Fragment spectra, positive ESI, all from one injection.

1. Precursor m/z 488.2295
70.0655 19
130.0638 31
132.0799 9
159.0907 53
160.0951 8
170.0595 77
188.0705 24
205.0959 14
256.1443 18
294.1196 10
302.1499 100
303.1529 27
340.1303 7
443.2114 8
[M+H]+ of C27H29N5O4; probably NC(Cc1c[nH]c2ccccc12)C(=O)N1CCCC1C(=O)NC(Cc1c[nH]c2ccccc12)C(=O)O or a near isomer. Confidence 0.74. Elutes at 263 s.
Fragment ions: 256.1443: C15H18N3O+; 205.0959: C11H13N2O2+; 188.0705: C11H10NO2+; 170.0595: C11H8NO+; 159.0907: C10H11N2+; 132.0799: C9H10N+; 130.0638: C9H8N+; 70.0655: C4H8N+
Ranked candidates for C27H29N5O4 [M+H]+: NC(Cc1c[nH]c2ccccc12)C(=O)N1CCCC1C(=O)NC(Cc1c[nH]c2ccccc12)C(=O)O: 74%; something else: 26%

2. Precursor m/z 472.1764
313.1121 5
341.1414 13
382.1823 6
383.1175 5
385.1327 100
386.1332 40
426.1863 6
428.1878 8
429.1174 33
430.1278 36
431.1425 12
Ion formula probably C23H31NNaO6S+. Another ion of the same compound would help confirm this. Confidence 0.71. Elutes at 353 s.
Fragment ions: 430.1278: C20H25NNaO6S+ loss of C3H6; 428.1878: C22H31NNaO4S+ loss of CO2; 426.1863: C22H29NNaO6+ loss of CH2S; 341.1414: C17H25O5S+ loss of C6H6NNaO

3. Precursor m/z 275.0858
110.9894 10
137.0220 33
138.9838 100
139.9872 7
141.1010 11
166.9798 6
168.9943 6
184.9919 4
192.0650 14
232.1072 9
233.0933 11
Probably not a sample metabolite as such: calcium adduct ion, CaC10H21NO3S+. Confidence 0.60. Elutes at 258 s.

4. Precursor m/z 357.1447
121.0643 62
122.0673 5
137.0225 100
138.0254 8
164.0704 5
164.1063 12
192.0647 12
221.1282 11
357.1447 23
Ion C19H21N2O5+, likely [M+H]+ of C19H20N2O5; structure open. Confidence 0.72. Elutes at 299 s.
Fragment ions: 357.1447: precursor; 221.1282: C12H17N2O2+ loss of C7H4O3; 192.0647: C10H10NO3+ loss of C9H11NO2; 164.1063: C10H14NO+ loss of C9H7NO4; 164.0704: C9H10NO2+ loss of C10H11NO3; 137.0225: C7H5O3+; 121.0643: C8H9O+
Ranked candidates for C19H20N2O5 [M+H]+: CC1OC(c2cccc(O)c2O)=NC1C(=O)NCCc1ccc(O)cc1 (in silico): 14%; something else: 86%

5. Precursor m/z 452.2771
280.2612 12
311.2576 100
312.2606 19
Ion C21H43NO7P+, likely [M+H]+ of C21H42NO7P; structure open. Likely class: Glycerophospholipids. Confidence 0.99. Elutes at 392 s.
Fragment ions: 311.2576: C19H35O3+ loss of C2H8NO4P; 280.2612: C18H34NO+ loss of C3H9O6P

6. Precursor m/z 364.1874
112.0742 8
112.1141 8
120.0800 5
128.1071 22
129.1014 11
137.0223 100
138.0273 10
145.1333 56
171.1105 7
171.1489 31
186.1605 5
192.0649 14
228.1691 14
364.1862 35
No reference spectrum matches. Ranked ion formulas (unconfirmed): C18H26N3O5+ (score 0.11, explains 87%). Elutes at 269 s.

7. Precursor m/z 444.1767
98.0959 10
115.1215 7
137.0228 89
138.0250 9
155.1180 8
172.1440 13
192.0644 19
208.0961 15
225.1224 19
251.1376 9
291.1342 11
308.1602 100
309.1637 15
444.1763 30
Likely Photobactin, CC1OC(c2cccc(O)c2O)=NC1C(=O)NCCCCNC(=O)c1cccc(O)c1O (C22H25N3O7, [M+H]+). Likely class: Benzene and substituted derivatives. Confidence 0.76. Elutes at 307 s.
Fragment ions: 444.1763: precursor; 251.1376: C13H19N2O3+ loss of C9H7NO4; 225.1224: C11H17N2O3+; 208.0961: C11H14NO3+; 192.0644: C10H10NO3+; 172.1440: C8H18N3O+; 155.1180: C8H15N2O+; 137.0228: C7H5O3+; 115.1215: C6H15N2+; 98.0959: C6H12N+
Ranked candidates for C22H25N3O7 [M+H]+: Photobactin, CC1OC(c2cccc(O)c2O)=NC1C(=O)NCCCCNC(=O)c1cccc(O)c1O: 76%; something else: 24%

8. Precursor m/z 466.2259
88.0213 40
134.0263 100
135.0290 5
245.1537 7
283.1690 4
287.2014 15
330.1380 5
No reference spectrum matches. Ranked ion formulas (unconfirmed): C24H36NO6S+ (score 0.24, explains 94%). Elutes at 308 s.

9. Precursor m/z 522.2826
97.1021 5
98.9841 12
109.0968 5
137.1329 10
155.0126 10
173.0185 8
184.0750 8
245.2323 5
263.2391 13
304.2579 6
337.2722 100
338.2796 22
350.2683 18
Likely the lipid LPS 18:2 (C24H44NO9P, [M+H]+). Confidence 0.70. Elutes at 398 s.
Fragment ions: 350.2683: C21H36NO3+ loss of C3H9O6P; 338.2796: C17H41NO3P+ loss of C7H4O6; 337.2722: C21H37O3+ loss of C3H8NO6P; 184.0750: C12H10NO+; 173.0185: C3H10O6P+; 137.1329: C10H17+; 98.9841: H4O4P+; 97.1021: C7H13+

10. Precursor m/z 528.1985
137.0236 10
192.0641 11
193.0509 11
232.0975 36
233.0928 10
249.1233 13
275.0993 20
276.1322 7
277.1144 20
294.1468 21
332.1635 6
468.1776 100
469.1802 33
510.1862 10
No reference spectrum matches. Ranked ion formulas (unconfirmed): C26H30N3O9+ (score 0.14, explains 100%). Precursor loses C2H4O2 to 468.1776. Elutes at 310 s.

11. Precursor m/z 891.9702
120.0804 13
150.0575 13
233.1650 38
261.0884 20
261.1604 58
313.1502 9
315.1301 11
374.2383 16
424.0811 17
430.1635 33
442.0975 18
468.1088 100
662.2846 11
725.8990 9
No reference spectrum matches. Formula: undetermined. Fragments with one fitting formula: 120.0804 C8H10N+. Elutes at 303 s.

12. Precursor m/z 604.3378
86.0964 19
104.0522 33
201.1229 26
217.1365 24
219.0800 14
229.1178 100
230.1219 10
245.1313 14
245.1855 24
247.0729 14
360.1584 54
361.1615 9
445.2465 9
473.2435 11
Ion C27H50N5O8S+, likely [M+H]+ of C27H49N5O8S; structure open. Confidence 0.89. Elutes at 264 s.
Fragment ions: 360.1584: C15H26N3O5S+; 245.1855: C12H25N2O3+; 229.1178: C10H17N2O4+; 217.1365: C10H21N2OS+; 201.1229: C9H17N2O3+; 104.0522: C4H10NS+; 86.0964: C5H12N+

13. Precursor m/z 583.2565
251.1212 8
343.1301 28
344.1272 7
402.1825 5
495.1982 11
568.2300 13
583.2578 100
Ion formula probably C33H35N4O6+. Confidence 0.62. Elutes at 358 s.
Fragment ions: 583.2578: precursor; 495.1982: C29H27N4O4+ loss of C4H8O2; 344.1272: C22H18NO3+; 251.1212: C9H19N2O6+
Ranked candidates for C33H34N4O6 [M+H]+: C=CC1=C(C)C(=O)NC1=Cc1[nH]c(C=c2[nH]c(=CC3=NC(=O)C(C)=C3CCC(=O)O)c(CCC(=O)O)c2C)c(C=C)c1C: 17%; C=CC1=C(C)C(=O)NC1=CC1=NC2=Cc3c(C)c(CCC(=O)O)c(C=C4NC(=O)C(C)=C4CCC(=O)O)n3CCC2=C1C: 9%; C=CC1=C(C)C(=Cc2[nH]c(C=c3[nH]c(=CC4=NC(=O)C(C)=C4CCC(=O)O)c(CCC(=O)O)c3C)c(C)c2C=C)NC1=O (in silico): 3%; something else: 71%

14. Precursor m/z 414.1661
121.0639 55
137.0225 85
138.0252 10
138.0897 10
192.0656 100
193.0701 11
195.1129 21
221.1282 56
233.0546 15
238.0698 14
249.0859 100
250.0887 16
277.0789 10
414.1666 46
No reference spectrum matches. Ranked ion formulas (unconfirmed): C21H24N3O6+ (score 0.37, explains 96%). Elutes at 281 s.

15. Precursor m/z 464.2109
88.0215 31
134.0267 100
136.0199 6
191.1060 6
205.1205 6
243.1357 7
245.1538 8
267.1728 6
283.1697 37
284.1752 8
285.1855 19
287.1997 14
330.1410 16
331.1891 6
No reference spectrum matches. Ranked ion formulas (unconfirmed): C24H34NO6S+ (score 0.17, explains 92%). Elutes at 307 s.

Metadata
Source given for the study: food metagenome
Instrument: maXis
Material: ground meat
Strain: Empire brand, raised without antibiotics
Extract: ethanol-water (19:1)
Method: C18 RP-UHPLC, positive ESI, maXis Impact
Project: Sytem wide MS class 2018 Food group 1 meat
Keywords: meat, food, GFOP
